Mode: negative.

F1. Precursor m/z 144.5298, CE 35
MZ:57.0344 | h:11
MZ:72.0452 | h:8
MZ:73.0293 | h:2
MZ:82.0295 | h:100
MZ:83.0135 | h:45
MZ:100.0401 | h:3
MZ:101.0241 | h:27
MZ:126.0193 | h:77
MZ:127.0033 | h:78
Not annotated. Elutes at 54 s.

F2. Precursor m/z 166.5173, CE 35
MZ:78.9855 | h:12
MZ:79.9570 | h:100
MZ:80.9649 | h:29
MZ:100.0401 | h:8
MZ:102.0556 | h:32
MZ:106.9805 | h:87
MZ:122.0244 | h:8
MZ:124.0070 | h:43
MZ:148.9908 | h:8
Likely inorganic or metal-containing ion. Elutes at 55 s.

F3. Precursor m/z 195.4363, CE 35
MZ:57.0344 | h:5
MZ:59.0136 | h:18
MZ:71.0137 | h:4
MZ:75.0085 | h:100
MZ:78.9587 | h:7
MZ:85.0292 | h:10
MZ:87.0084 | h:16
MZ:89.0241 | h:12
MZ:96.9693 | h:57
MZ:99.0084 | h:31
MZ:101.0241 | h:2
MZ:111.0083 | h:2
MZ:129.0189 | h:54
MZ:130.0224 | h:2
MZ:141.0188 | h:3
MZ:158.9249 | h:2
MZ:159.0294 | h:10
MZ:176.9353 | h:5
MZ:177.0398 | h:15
No confident match or formula. Elutes at 45 s.

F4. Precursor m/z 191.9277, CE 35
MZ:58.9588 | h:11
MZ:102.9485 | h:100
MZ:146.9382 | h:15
Likely inorganic or metal-containing ion. The spectrum may be mixed. Elutes at 5 s.

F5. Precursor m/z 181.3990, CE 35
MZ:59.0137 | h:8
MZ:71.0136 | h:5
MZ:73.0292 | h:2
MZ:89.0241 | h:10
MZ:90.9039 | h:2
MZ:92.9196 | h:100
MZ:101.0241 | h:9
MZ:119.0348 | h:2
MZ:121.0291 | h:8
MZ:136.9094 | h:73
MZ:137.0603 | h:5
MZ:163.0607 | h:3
Unassigned. Elutes at 4 s.

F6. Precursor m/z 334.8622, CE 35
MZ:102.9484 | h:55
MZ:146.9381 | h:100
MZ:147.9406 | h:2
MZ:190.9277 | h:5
Likely inorganic or metal-containing ion. Elutes at 4 s.

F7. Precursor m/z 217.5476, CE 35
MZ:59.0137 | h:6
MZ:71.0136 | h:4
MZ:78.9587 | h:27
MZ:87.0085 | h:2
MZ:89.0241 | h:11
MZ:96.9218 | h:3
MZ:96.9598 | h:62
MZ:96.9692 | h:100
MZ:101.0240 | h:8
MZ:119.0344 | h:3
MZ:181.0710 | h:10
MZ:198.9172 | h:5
No annotation. Elutes at 48 s.

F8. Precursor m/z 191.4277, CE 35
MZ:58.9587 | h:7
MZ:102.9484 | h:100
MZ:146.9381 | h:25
Likely inorganic or metal-containing ion. Elutes at 3 s.

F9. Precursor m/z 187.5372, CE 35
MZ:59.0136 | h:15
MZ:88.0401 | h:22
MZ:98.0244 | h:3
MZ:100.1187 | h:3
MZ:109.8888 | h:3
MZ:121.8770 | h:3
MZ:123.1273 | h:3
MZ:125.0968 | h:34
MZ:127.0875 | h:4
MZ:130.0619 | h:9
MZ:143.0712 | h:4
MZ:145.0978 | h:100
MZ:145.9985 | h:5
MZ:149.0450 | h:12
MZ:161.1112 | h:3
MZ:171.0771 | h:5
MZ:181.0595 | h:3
Not annotated. Elutes at 48 s.

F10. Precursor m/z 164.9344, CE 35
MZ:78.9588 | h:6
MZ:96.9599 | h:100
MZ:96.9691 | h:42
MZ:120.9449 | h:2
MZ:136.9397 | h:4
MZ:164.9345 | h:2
Likely inorganic or metal-containing ion. The spectrum may be mixed. Elutes at 44 s.

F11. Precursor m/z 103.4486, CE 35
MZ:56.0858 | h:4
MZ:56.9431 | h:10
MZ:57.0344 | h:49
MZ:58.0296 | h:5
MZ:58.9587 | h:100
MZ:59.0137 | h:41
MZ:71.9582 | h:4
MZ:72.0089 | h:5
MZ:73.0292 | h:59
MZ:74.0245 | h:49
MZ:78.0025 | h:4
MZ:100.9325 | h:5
Unassigned. Elutes at 4 s.

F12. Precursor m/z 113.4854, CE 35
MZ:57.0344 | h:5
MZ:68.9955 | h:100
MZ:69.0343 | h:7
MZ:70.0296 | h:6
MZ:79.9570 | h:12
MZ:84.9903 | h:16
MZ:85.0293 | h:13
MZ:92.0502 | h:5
No confident match or formula. Elutes at 43 s.

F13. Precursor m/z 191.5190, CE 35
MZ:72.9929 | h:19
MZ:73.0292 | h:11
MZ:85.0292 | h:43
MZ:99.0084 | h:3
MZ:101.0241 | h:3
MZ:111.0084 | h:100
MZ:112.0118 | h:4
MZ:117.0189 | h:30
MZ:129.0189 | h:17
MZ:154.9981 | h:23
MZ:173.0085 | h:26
Unassigned. Elutes at 51 s.

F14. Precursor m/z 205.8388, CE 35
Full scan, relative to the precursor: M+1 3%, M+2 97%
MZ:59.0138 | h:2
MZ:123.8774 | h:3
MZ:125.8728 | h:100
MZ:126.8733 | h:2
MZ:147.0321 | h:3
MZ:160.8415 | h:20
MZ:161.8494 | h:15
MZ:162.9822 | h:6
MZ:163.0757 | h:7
Likely inorganic or metal-containing ion. Elutes at 37 s.

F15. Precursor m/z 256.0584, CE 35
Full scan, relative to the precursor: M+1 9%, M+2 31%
MZ:59.0136 | h:72 | id:C2H3O2- (loss of C6H12ClNO4)
MZ:61.9883 | h:23
MZ:71.0136 | h:21 | id:C3H3O2- (loss of C5H12ClNO4)
MZ:75.0086 | h:12 | id:C2H3O3- (loss of C6H12ClNO3)
MZ:78.9588 | h:17 | id:CClO2- (loss of C7H15NO4)
MZ:78.9856 | h:17
MZ:81.0455 | h:45
MZ:89.0242 | h:25 | id:C3H5O3- (loss of C5H10ClNO3)
MZ:96.0718 | h:9
MZ:96.9597 | h:17
MZ:96.9694 | h:37 | id:CH2ClO3- (loss of C7H13NO3)
MZ:100.0400 | h:43 | id:C4H6NO2- (loss of C4H9ClO4)
MZ:101.0239 | h:45 | id:C4H5O3- (loss of C4H10ClNO3)
MZ:115.0036 | h:12 | id:C4H3O4- (loss of C4H12ClNO2)
MZ:116.0065 | h:10
MZ:119.0347 | h:75 | id:C4H7O4- (loss of C4H8ClNO2)
MZ:120.0121 | h:23
MZ:125.0350 | h:10
MZ:155.1262 | h:8
MZ:175.0242 | h:100
MZ:176.0276 | h:98
MZ:177.0286 | h:16
MZ:178.8292 | h:9
MZ:239.1139 | h:11
Tentative composition C8H15ClNO6-. Elutes at 50 s.

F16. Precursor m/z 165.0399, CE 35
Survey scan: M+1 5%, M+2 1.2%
MZ:57.0344 | h:4 | id:C3H5O- (loss of C2H4O5)
MZ:59.0136 | h:13 | id:C2H3O2- acetate or sugar cross-ring ion
MZ:71.0135 | h:3
MZ:75.0085 | h:100 | id:C2H3O3- (loss of C3H6O3)
MZ:85.0292 | h:3
MZ:87.0085 | h:4 | id:C3H3O3- (loss of C2H6O3)
MZ:89.0241 | h:6 | id:C3H5O3- (loss of C2H4O3)
MZ:96.9693 | h:2
MZ:99.0084 | h:8 | id:C4H3O3- (loss of CH6O3)
MZ:101.0240 | h:2
MZ:129.0190 | h:15 | id:C5H5O4- (loss of 2 H2O)
MZ:147.0295 | h:9 | id:C5H7O5- (loss of H2O)
MZ:165.0399 | h:72 | id:C5H9O6- (precursor)
Likely Xylonic acid, O=C(O)C(O)C(O)C(O)CO (C5H10O6, [M-H]-). Elutes at 48 s.
Structure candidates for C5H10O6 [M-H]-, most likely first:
  Xylonic acid, O=C(O)C(O)C(O)C(O)CO 78%
  not listed 22%

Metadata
Instrument: Thermo Orbitrap Exploris 480
Preparation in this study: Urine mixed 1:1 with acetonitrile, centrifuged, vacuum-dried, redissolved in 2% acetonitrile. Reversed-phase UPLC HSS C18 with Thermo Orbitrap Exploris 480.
Run type: pooled QC
Sample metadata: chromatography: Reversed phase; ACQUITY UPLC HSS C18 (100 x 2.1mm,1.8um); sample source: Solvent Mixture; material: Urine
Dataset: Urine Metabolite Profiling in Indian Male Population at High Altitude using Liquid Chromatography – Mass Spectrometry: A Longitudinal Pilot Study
